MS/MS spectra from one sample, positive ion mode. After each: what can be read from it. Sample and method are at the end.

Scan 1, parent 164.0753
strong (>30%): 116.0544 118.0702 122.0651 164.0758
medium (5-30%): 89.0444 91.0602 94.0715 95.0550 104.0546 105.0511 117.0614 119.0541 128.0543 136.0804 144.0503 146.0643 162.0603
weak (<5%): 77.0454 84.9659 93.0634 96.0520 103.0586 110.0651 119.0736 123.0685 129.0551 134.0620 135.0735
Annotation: Candidate ion formulas, none certain: C6H14NO2S+ 0.81. The first would be C6H13NO2S as [M+H]+. Assuming C6H14NO2S+: main product ions: 146.0643 C6H12NOS+, 136.0804 C5H14NOS+, 128.0543 C6H10NS+, 122.0651 C4H12NOS+, 119.0541 C5H11OS+, 118.0702 C5H12NS+, 116.0544 C5H10NS+, 104.0546 C4H10NS+, 103.0586 C5H11S+. Neutral losses: H2O to 146.0643, C2H2O to 122.0651, CH2O2 to 118.0702, C2H4O2 to 104.0546. tR 3.2 min.

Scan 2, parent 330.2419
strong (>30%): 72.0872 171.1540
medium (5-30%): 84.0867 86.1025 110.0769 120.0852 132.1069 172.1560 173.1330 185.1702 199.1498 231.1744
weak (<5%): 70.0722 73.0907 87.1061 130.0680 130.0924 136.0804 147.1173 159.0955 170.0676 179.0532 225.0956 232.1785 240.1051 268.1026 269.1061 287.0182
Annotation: Tentative composition C16H32N3O4+. Some main peaks are unassigned, so the spectrum may be mixed. tR 3.2 min.

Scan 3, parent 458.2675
strong (>30%): 86.1019 136.0806 206.1215 222.1165 247.1140 [C18H15O+] 458.2668 [precursor]
medium (5-30%): 72.0873 107.0537 110.0771 120.0860 129.1079 130.0914 173.0959 175.1127 [C12H15O+] 187.1484 [C14H19+] 197.1331 [C15H17+] 201.1285 [C14H17O+] 205.1377 207.1235 215.1435 [C15H19O+] 229.1569 [C11H21N2O3+] 244.1333 [C15H18NO2+] 248.1646 [C15H22NO2+] 259.0997 [C15H15O4+ (C10H21N3O lost)] 277.1953 294.2186 [C16H28N3O2+ (C9H8O3 lost)] 323.0938 441.2406 [C25H33N2O5+ (NH3 lost)]
Annotation: Likely formula C25H35N3O5 ([M+H]+, ion C25H36N3O5+). Likely class: Phenols. This scan alone may not settle the call. (p = 0.87). tR 3.3 min.

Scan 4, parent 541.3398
strong (>30%): 191.0743 377.2571 [C20H33N4O3+ (C10H12O2 lost)] 541.3403 [precursor]
medium (5-30%): 86.1024 112.1174 129.1440 136.0800 151.0804 192.0790 200.1437 [C14H18N+] 247.1479 248.1320 265.1578 277.1913 295.1683 303.1728 [C17H23N2O3+] 360.2307 [C20H30N3O3+ (C10H15NO2 lost)] 362.2469 378.2614
weak (<5%): 110.0760 155.1239 206.1216 229.1598 [C16H21O+] 313.1783 [C15H25N2O5+] 319.2089 [C23H27O+] 393.2892 458.2318 458.2619
Annotation: Likely formula C30H44N4O5 ([M+H]+, ion C30H45N4O5+). (p = 0.73). tR 3.3 min.

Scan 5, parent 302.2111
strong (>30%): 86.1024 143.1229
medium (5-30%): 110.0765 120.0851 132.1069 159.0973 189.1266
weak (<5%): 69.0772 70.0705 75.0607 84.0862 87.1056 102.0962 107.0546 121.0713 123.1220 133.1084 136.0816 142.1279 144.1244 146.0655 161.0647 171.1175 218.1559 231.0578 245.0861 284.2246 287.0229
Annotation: Tentative composition C14H28N3O4+. Some main peaks are unassigned, so the spectrum may be mixed. tR 3.3 min.

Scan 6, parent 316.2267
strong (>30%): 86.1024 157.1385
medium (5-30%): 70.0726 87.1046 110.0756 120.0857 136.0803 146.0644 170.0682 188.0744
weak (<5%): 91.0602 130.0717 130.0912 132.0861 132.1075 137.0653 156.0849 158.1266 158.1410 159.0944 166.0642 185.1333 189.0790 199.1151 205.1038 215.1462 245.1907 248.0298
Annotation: Tentative composition C15H30N3O4+. This scan alone may not settle the call. Some main peaks are unassigned, so the spectrum may be mixed. tR 3.3 min.

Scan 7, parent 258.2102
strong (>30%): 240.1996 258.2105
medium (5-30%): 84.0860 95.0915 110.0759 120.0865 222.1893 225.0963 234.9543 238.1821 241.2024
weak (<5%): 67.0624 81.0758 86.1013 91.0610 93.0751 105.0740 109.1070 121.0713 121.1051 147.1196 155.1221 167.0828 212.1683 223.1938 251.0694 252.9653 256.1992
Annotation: Tentative composition C14H28NO3+. This scan alone may not settle the call. tR 3.3 min.

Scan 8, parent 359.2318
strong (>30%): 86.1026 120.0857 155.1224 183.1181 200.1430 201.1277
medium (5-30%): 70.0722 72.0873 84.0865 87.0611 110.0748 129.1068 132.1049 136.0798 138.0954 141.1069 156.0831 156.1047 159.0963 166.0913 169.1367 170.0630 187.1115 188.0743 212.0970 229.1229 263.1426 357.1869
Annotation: Tentative composition C16H31N4O5+. This scan alone may not settle the call. Some main peaks are unassigned, so the spectrum may be mixed. tR 3.3 min.

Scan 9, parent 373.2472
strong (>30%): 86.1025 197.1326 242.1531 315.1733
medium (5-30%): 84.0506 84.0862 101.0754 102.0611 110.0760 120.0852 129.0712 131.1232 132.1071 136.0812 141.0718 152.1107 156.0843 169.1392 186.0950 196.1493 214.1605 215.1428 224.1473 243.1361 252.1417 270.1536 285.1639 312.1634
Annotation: Likely formula C17H32N4O5 ([M+H]+, ion C17H33N4O5+). Some main peaks are unassigned, so the spectrum may be mixed. tR 3.3 min.

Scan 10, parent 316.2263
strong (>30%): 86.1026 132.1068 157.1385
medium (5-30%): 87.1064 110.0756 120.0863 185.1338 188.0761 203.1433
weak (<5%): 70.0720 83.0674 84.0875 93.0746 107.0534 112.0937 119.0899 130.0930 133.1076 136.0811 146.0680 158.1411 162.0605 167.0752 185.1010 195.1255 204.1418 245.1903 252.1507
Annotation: Likely formula C15H29N3O4 ([M+H]+, ion C15H30N3O4+). Some main peaks are unassigned, so the spectrum may be mixed. tR 3.4 min.

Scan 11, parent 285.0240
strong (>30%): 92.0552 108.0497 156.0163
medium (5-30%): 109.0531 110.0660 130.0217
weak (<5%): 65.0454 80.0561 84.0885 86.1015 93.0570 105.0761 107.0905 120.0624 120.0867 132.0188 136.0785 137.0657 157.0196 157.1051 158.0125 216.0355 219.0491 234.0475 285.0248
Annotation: Likely Sulfachloropyridazine, Nc1ccc(S(=O)(=O)Nc2ccc(Cl)nn2)cc1 (C10H9ClN4O2S, [M+H]+). Some main peaks are unassigned, so the spectrum may be mixed. tR 3.4 min.

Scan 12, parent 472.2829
strong (>30%): 206.1218 236.1324 472.2833 [precursor]
medium (5-30%): 72.0873 107.0545 137.0647 205.1378 207.1253 220.1369 223.1481 [C17H19+] 235.1483 [C18H19+] 237.1352 250.1477 253.1586 276.2108 277.1952 294.2214 306.2211 307.2060 324.2319 455.2573 [C26H35N2O5+ (NH3 lost)] 456.2607
weak (<5%): 112.1172 149.0646 179.0752 278.1984 295.2244 308.2081
Annotation: Tentative composition C26H38N3O5+. (p = 0.64). tR 3.4 min.
Ranked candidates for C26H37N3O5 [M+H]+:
- COc1cc(CCC(=O)NCCCN(CCCCN)C(=O)CCc2ccc(O)cc2)ccc1O (in silico): 0.07
- COc1cc(CCC(=O)NCCCCNCCCNC(=O)CCc2ccc(O)cc2)ccc1O (in silico): 0.03
- none of these: 0.90

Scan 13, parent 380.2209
strong (>30%): 187.1487 [C14H19+ (C5H11N3O5 lost)]
medium (5-30%): 86.1023 101.0766 120.0863 142.1279 143.1237 188.1515
weak (<5%): 74.0666 84.0500 84.0862 87.1046 110.0770 124.1168 126.0968 126.1331 136.0820 166.0903 169.1378 215.1435 279.1735
Annotation: Likely formula C19H29N3O5 ([M+H]+, ion C19H30N3O5+). (p = 0.92). tR 3.4 min.
Ranked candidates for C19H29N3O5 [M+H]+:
- Thr-Leu-Phe, CC(C)CC(NC(=O)C(N)C(C)O)C(=O)NC(Cc1ccccc1)C(=O)O: 0.12
- Thr-Ile-Phe, CCC(C)C(NC(=O)C(N)C(C)O)C(=O)NC(Cc1ccccc1)C(=O)O: 0.11
- none of these: 0.77

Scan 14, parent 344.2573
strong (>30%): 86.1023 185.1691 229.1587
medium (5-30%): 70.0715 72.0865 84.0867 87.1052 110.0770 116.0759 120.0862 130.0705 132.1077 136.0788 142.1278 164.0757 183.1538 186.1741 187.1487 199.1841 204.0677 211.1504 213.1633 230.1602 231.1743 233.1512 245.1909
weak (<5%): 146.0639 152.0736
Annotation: Tentative composition C17H34N3O4+. This scan alone may not settle the call. Some main peaks are unassigned, so the spectrum may be mixed. tR 3.5 min.

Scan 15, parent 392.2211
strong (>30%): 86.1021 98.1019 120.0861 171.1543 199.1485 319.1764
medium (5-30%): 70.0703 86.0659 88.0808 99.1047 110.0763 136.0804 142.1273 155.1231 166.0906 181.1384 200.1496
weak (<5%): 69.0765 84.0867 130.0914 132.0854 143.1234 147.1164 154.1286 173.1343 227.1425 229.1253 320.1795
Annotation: Tentative composition C20H30N3O5+. This scan alone may not settle the call. Some main peaks are unassigned, so the spectrum may be mixed. tR 3.5 min.

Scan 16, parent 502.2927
strong (>30%): 236.1319 502.2931 [precursor]
medium (5-30%): 137.0643 235.1477 237.1353 250.1468 [C14H20NO3+] 253.1584 306.2209 307.2054 324.2308 [C17H30N3O3+ (C10H10O3 lost)] 485.2669 [C27H37N2O6+ (NH3 lost)]
weak (<5%): 70.0717 72.0874 86.1020 110.0763 112.1173 120.0855 130.0909 130.1277 138.0680 179.0747 206.1221 229.1582 279.1379 308.2074 325.2344 486.2703 500.3110
Annotation: Tentative composition C27H40N3O6+. (p = 0.60). tR 3.5 min.
Ranked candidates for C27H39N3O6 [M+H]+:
- COc1cc(CCC(=O)NCCCN(CCCCN)C(=O)CCc2ccc(O)c(OC)c2)ccc1O (in silico): 0.09
- COc1cc(CCC(=O)NCCCCNCCCNC(=O)CCc2ccc(O)c(OC)c2)ccc1O (in silico): 0.04
- none of these: 0.87

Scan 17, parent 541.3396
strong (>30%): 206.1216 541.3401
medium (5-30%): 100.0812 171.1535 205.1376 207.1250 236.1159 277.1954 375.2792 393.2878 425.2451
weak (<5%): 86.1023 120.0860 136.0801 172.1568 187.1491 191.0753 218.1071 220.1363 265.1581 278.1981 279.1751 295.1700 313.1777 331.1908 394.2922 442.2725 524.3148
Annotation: Tentative composition C30H45N4O5+. This scan alone may not settle the call. tR 3.5 min.

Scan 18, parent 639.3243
strong (>30%): 116.0757 263.1426 265.1584 293.1534 295.1690 313.1794 323.1640 440.2201
medium (5-30%): 120.0862 187.1498 [C14H19+] 200.0972 229.1567 [C11H21N2O3+] 251.1450 [C18H19O+] 253.1578 [C13H21N2O3+] 264.1454 279.1380 281.1526 [C14H21N2O4+] 294.1556 296.1729 324.1677 331.1889 [C15H27N2O6+] 341.1722 [C16H25N2O6+] 359.1848 441.2248 470.2330 555.2833 585.2914 [C30H41N4O8+ (3 H2O lost)] 621.3127 [C30H45N4O10+ (H2O lost)]
Annotation: Tentative composition C30H47N4O11+. (p = 0.64). tR 3.5 min.
Ranked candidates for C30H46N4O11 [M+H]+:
- CC(C)CC(NC(=O)C(NCC(=O)C(O)C(O)C(O)CO)C(C)O)C(=O)NC(Cc1ccccc1)C(=O)N1CCCC1C(=O)O (in silico): 0.14
- none of these: 0.86

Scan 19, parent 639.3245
strong (>30%): 116.0758 263.1428 265.1577 [C14H21N2O3+] 293.1527 295.1684 313.1790 323.1633 331.1895 341.1742
medium (5-30%): 120.0855 187.1485 [C14H19+] 200.0962 218.1062 236.1169 251.1426 264.1458 269.1531 279.1375 296.1711 297.1480 314.1819 359.1843 440.2211 470.2297 488.2407 [C25H34N3O7+ (C5H13NO4 lost)] 555.2817 585.2925 [C30H41N4O8+ (3 H2O lost)] 621.3134 [C30H45N4O10+ (H2O lost)]
Annotation: Tentative composition C30H47N4O11+. (p = 0.64). tR 3.6 min.
Ranked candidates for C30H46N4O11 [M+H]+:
- CC(C)CC(NC(=O)C(NCC(=O)C(O)C(O)C(O)CO)C(C)O)C(=O)NC(Cc1ccccc1)C(=O)N1CCCC1C(=O)O (in silico): 0.14
- none of these: 0.86

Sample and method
Sample origin: Mus musculus
Instrument: impact
Preparation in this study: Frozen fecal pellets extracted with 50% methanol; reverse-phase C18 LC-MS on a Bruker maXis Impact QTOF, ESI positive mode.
Sample: treatment: Trypanosoma cruzi infection (CL+Luc); health: Chagas disease (infected); latitude and longitude as deposited: 32.84 N, 117.26 W; infection phase: post; extract: 50% methanol; time: day 28 post-infection; method: LC-MS C18 positive ESI, maXis Impact; material: feces
Tags: Chagas, fecal, Trypanosoma cruzi
Accession: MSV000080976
